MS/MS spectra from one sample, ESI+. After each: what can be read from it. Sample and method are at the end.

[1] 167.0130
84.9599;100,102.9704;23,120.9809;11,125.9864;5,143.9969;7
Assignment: Likely inorganic or metal-containing ion. Observed at 8.4 min.

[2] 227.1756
83.0858;4,90.9767;66,100.1121;100 C6H14N+,158.9643;7,209.1651;33 C12H21N2O+ (loss of H2O),227.1756;52 C12H23N2O2+ (precursor)
Assignment: [M+H]+ of C12H22N2O2; best candidate, uncertain: 1,8-diazacyclotetradecane-2,7-dione, O=C1CCCCC(=O)NCCCCCCN1. Observed at 9.4 min.
Candidates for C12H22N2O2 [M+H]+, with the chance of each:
  1,8-diazacyclotetradecane-2,7-dione, O=C1CCCCC(=O)NCCCCCCN1 (0.65)
  something else (0.35)

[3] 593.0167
124.9999;100,126.0034;12,169.0261;49,170.0292;18,191.0080;13,209.0191;45,245.0341;7,249.0502;11
270.9747;17,285.0267;81,288.9851;11,346.9820;12,361.0344;41,364.9937;25,440.9995;41,517.0076;64 C13H27Cl3NaO9P2+ (loss of C3H5Cl)
576.0324;10,593.0170;98 C16H32Cl4NaO9P2+ (precursor)
Assignment: Tentative composition C16H32Cl4NaO9P2+. Observed at 9.7 min.
Candidates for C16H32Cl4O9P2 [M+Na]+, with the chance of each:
  CC(Cl)COP(=O)(OCCOCCOP(=O)(OCC(C)Cl)OCC(C)Cl)OCC(C)Cl (0.25)
  CC(CCl)OP(=O)(OCCOCCOP(=O)(OC(C)CCl)OC(C)CCl)OC(C)CCl (0.05)
  something else (0.70)

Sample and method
Acquired on: Q Exactive
Run type: blank
Data set: Moorea2021 Diel PearlJam Recharge
Repository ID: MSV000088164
